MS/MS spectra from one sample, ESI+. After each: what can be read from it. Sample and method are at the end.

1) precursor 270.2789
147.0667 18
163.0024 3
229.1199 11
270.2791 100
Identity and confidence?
Likely siloxane background ion. A better scan would help confirm this. RT = 11.5 min

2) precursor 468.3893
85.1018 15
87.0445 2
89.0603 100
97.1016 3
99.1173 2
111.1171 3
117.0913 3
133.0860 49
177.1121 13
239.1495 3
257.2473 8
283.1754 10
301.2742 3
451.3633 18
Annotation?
Likely formula C24H50O7 ([M+NH4]+, ion C24H54NO7+). Likely class: Organooxygen compounds. RT = 11.5 min.
Ranked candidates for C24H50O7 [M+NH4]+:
  Hexaethylene glycol monododecyl ether, CCCCCCCCCCCCOCCOCCOCCOCCOCCOCCO: 38%
  CCCCCCCCCCC(C)OCCOCCOCCOCCOCCOCCO (in silico): 5%
  not listed: 57%
Peaks:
  85.1018 C6H13+
  283.1754 C12H27O7+
  451.3633 C24H51O7+ (loss of NH3)

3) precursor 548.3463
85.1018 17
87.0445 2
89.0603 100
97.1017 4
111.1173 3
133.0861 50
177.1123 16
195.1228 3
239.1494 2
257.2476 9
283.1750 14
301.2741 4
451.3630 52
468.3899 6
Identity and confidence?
Tentatively CCCCCCCCCCCCOCCOCCOCCOCCOCCOCCOS(=O)(=O)O or a related isomer (C24H50O10S, [M+NH4]+). Likely class: Organic sulfuric acids and derivatives. RT = 11.5 min.
Ranked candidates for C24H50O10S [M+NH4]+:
  CCCCCCCCCCCCOCCOCCOCCOCCOCCOCCOS(=O)(=O)O: 70%
  not listed: 30%
Peaks:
  85.1018 C6H13+
  89.0603 C4H9O2+
  97.1017 C7H13+
  177.1123 C8H17O4+
  257.2476 C16H33O2+

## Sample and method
Mass spectrometer: Q Exactive
Preparation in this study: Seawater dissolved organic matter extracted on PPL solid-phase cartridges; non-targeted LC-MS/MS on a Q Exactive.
Run type: pooled QC
Title: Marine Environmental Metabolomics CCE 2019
